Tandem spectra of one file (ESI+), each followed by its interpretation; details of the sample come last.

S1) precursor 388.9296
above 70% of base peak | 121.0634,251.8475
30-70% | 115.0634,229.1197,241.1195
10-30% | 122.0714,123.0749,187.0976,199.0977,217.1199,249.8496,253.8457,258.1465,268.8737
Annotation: By mass alone: 122.0714 C6H8N3+. Observed at 296 s.

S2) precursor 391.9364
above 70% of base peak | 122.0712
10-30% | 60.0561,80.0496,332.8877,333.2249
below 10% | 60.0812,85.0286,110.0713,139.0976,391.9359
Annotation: By mass alone: 139.0976 C6H11N4+, 122.0712 C6H8N3+, 110.0713 C5H8N3+, 85.0286 C4H5O2+, 80.0496 C5H6N+, 60.0812 C3H10N+. Observed at 298 s.

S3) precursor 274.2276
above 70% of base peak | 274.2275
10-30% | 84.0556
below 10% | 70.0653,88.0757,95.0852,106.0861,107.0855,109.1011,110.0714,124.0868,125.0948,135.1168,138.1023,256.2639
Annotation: By mass alone: 138.1023 C7H12N3+, 135.1168 C10H15+, 124.0868 C6H10N3+, 110.0714 C5H8N3+, 109.1011 C8H13+, 107.0855 C8H11+, 95.0852 C7H11+, 84.0556 C3H6N3+, 70.0653 C4H8N+. Commonly read as 110.0714 (histidine immonium), 70.0653 (proline immonium), though other structures fit. Tentative formulas, best first: C17H28N3+ (score 0.46, explains 78%). Observed at 301 s.

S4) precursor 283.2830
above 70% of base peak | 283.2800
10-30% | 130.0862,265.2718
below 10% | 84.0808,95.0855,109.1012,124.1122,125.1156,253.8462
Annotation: Precursor loses H2O to 265.2718. Observed at 303 s.

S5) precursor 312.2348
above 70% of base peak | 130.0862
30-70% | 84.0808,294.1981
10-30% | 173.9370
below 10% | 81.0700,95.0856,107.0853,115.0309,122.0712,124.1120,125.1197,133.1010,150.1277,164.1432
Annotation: By mass alone: 164.1432 C11H18N+, 150.1277 C10H16N+, 84.0808 C5H10N+, 81.0700 C6H9+. Commonly read as 84.0808 (lysine or pipecolate immonium), though other structures fit. Observed at 304 s.

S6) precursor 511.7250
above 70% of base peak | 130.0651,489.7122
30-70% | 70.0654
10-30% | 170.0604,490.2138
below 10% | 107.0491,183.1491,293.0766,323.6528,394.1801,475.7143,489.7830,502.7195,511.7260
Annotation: By mass alone: 130.0651 C9H8N+, 107.0491 C7H7O+, 70.0654 C4H8N+. Commonly read as 130.0651 (indole methylene), 70.0654 (proline immonium), though other structures fit. Observed at 306 s.

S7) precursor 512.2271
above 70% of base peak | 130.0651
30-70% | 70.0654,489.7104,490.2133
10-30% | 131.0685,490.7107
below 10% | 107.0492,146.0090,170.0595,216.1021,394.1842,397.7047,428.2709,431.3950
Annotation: By mass alone: 130.0651 C9H8N+, 107.0492 C7H7O+, 70.0654 C4H8N+. Commonly read as 130.0651 (indole methylene), 70.0654 (proline immonium), though other structures fit. Observed at 306 s.

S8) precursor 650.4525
above 70% of base peak | 150.1276 [C10H16N+]
30-70% | 180.1382 [C11H18NO+],359.2693 [C22H35N2O2+],650.4493 [C39H60N3O5+ (precursor)]
10-30% | 110.0966 [C7H12N+],632.4414 [C39H58N3O4+ (H2O lost)]
below 10% | 176.1069 [C11H14NO+],178.1221 [C11H16NO+],298.1827,300.2303,433.0691
Annotation: Tentative composition C39H60N3O5+. Observed at 312 s.
Possible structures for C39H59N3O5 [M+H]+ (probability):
  CC1C(O)CCC2CC(C3Cc4cccc(c4)CC4CC5(C)CC(CC#CC(CC(CO)CCC(O)(CC(=O)O)CN5)C3)N4)CCN21 (13%)
  CCCCCC1C=CC(CCCCCC(C(=O)O)C(O)C2CCC3C(Cc4ccnc(N)c4)CC(Cc4ccc[nH]4)C3(O)C2)C(O)C1 (6%)
  CCCCCC1C=CC(CCCCC2CCC(c3ccc[nH]3)C3CC(Cc4ccnc(N)c4)CC3(O)CCC(O)C2C(=O)O)C(O)C1 (4%)
  not listed (77%)

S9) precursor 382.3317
above 70% of base peak | 86.0964 [C5H12N+],132.1018 [C6H14NO2+]
10-30% | 81.0700 [C6H9+],95.0854 [C7H11+]
below 10% | 55.0547 [C4H7+],67.0545 [C5H7+],69.0701 [C5H9+],85.1012 [C6H13+],97.1011 [C7H13+],107.0854 [C8H11+],109.1011 [C8H13+],135.1167 [C10H15+],137.1323 [C10H17+],196.2056 [C13H26N+ (C10H18O3 lost)]
Annotation: Ion C23H44NO3+, likely [M+H]+ of C23H43NO3; structure open. Likely class: Carboxylic acids and derivatives. Observed at 315 s.

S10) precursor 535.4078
above 70% of base peak | 154.0837 [C6H13NNaO2+]
30-70% | 404.3135 [C23H43NNaO3+ (C6H13NO2 lost)],535.4076 [C29H56N2NaO5+ (precursor)]
10-30% | 86.0964 [C5H12N+],132.1017 [C6H14NO2+]
below 10% | 81.0698 [C6H9+],95.0854 [C7H11+],168.0991 [C7H15NNaO2+]
Annotation: Tentative composition C29H56N2NaO5+. Likely class: Carboxylic acids and derivatives. Observed at 316 s.

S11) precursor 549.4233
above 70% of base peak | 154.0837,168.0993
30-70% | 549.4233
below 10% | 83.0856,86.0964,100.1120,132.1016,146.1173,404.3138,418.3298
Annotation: By mass alone: 132.1016 C6H14NO2+, 100.1120 C6H14N+, 86.0964 C5H12N+. Observed at 316 s.

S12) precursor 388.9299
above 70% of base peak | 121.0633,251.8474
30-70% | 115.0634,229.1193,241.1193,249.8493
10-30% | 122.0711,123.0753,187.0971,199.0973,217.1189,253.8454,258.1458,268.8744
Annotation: By mass alone: 122.0711 C6H8N3+. Observed at 319 s.

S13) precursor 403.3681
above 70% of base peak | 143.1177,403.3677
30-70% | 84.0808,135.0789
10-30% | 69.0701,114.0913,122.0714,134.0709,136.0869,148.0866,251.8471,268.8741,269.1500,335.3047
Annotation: Ion C26H47N2O+, likely [M+H]+ of C26H46N2O; structure open. Observed at 322 s.

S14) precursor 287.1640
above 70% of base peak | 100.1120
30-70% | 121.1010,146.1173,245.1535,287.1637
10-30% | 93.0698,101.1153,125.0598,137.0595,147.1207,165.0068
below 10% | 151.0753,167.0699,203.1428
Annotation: Tentative composition C18H23O3+. Observed at 323 s.

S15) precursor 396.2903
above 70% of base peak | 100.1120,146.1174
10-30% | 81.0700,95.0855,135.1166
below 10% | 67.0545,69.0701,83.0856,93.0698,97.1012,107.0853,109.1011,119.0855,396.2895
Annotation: Tentative formulas, best first: C26H38NO2+ (score 0.78, explains 100%). If C26H38NO2+: fragment formulas: 146.1174 C7H16NO2+, 135.1166 C10H15+, 119.0855 C9H11+, 109.1011 C8H13+, 107.0853 C8H11+, 100.1120 C6H14N+, 97.1012 C7H13+, 95.0855 C7H11+, 93.0698 C7H9+, 83.0856 C6H11+, 81.0700 C6H9+, 69.0701 C5H9+, 67.0545 C5H7+. Observed at 324 s.

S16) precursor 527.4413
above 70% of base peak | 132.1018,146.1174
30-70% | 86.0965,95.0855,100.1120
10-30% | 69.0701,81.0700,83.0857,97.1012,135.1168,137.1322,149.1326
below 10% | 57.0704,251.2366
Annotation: Tentative formulas, best first: C30H59N2O5+ (score 0.87, explains 100%). If C30H59N2O5+: fragment formulas: 251.2366 C17H31O+, 149.1326 C11H17+, 146.1174 C7H16NO2+, 137.1322 C10H17+, 135.1168 C10H15+, 132.1018 C6H14NO2+, 100.1120 C6H14N+, 97.1012 C7H13+, 95.0855 C7H11+, 86.0965 C5H12N+, 83.0857 C6H11+, 81.0700 C6H9+, 69.0701 C5H9+, 57.0704 C4H9+. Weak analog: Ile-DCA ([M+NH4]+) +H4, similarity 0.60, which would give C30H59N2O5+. Observed at 334 s.

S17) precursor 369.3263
above 70% of base peak | 369.3261 [C25H41N2+ (precursor)]
30-70% | 192.1745 [C13H22N+ (C12H19N lost)]
10-30% | 178.1588 [C12H20N+ (C13H21N lost)]
below 10% | 121.1010 [C9H13+],152.1433 [C10H18N+],166.1589 [C11H20N+],190.1585 [C13H20N+ (C12H21N lost)],204.1745 [C14H22N+ (C11H19N lost)],206.1898 [C14H24N+ (C11H17N lost)],218.1902 [C15H24N+ (C10H17N lost)],312.2685 [C22H34N+ (C3H7N lost)],324.2686 [C23H34N+ (C2H7N lost)],326.2845 [C23H36N+ (C2H5N lost)],338.2848 [C24H36N+ (CH5N lost)]
Annotation: Ion C25H41N2+, likely [M+H]+ of C25H40N2; structure open. Observed at 343 s.
Possible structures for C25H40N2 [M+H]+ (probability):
  Haliclonadiamine, C1=CC2C(CC3CCCCC32)NCCCNC2CC3CCCCC3C2C=C1 (10%)
  not listed (90%)

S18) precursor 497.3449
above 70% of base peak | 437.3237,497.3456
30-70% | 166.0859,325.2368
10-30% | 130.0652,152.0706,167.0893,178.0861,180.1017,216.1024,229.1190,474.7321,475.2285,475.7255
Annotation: Tentative composition C31H46NO4+. The selected precursor is its M+1 isotope peak. Observed at 345 s.

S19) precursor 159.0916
above 70% of base peak | 159.0918 [C10H11N2+ (precursor)]
30-70% | 132.0806 [C9H10N+ (HCN lost)]
10-30% | 117.0698 [C9H9+ (CH2N2 lost)],117.9594,131.0856
below 10% | 72.0810,76.9334,91.0543 [C7H7+ (C3H4N2 lost)],100.0757,105.0699 [C8H9+ (C2H2N2 lost)],130.0653 [C9H8N+ (CH3N lost)],135.9704,142.0654 [C10H8N+ (NH3 lost)],144.0933
Annotation: Ion C10H11N2+, likely [M+H]+ of C10H10N2; structure open. Observed at 351 s.

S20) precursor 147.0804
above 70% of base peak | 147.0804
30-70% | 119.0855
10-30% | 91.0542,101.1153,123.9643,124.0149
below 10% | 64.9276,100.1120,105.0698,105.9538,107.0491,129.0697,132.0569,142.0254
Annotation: The ion is C10H11O+. Observed at 353 s.

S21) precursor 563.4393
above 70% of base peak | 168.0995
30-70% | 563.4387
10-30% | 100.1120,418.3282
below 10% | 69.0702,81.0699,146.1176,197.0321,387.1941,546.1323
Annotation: By mass alone: 146.1176 C7H16NO2+, 100.1120 C6H14N+, 81.0699 C6H9+. Observed at 354 s.

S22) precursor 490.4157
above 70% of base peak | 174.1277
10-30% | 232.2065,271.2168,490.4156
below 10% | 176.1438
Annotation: Tentative formulas, best first: C33H52N3+ (score 0.50, explains 75%). The first would be C33H51N3 as [M+H]+. If C33H52N3+: fragment formulas: 271.2168 C18H27N2+, 232.2065 C16H26N+, 176.1438 C12H18N+, 174.1277 C12H16N+. Observed at 360 s.

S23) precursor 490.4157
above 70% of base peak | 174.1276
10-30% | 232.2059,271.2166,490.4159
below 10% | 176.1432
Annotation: By mass alone: 174.1276 C12H16N+. Tentative formulas, best first: C33H52N3+ (score 0.31, explains 80%). Observed at 386 s.

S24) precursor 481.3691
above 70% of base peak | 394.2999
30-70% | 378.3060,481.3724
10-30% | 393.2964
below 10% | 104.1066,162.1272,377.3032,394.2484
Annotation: By mass alone: 162.1272 C11H16N+, 104.1066 C5H14NO+. Observed at 390 s.

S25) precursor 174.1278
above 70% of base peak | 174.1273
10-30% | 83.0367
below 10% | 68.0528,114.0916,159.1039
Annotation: Tentative composition C12H16N+. Observed at 400 s.

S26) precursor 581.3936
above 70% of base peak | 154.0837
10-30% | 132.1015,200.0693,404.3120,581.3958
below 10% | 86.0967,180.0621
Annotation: By mass alone: 132.1015 C6H14NO2+, 86.0967 C5H12N+. Observed at 401 s.

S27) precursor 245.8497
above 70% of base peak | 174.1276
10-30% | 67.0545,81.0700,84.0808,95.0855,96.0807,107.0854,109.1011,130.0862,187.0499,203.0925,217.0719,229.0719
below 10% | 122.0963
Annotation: Not annotated. Observed at 405 s.

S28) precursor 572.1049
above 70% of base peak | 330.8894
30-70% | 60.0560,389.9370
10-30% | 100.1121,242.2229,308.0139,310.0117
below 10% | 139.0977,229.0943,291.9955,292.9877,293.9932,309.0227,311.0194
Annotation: By mass alone: 139.0977 C6H11N4+, 100.1121 C6H14N+. Observed at 409 s.

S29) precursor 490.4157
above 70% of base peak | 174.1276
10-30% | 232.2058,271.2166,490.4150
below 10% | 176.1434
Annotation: Tentative formulas, best first: C33H52N3+ (score 0.58, explains 96%). The first would be C33H51N3 as [M+H]+. If C33H52N3+: fragments: 271.2166 C18H27N2+, 232.2058 C16H26N+, 176.1434 C12H18N+, 174.1276 C12H16N+. Observed at 409 s.

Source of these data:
Source given for the study: environmental samples
Instrument: Q Exactive
Study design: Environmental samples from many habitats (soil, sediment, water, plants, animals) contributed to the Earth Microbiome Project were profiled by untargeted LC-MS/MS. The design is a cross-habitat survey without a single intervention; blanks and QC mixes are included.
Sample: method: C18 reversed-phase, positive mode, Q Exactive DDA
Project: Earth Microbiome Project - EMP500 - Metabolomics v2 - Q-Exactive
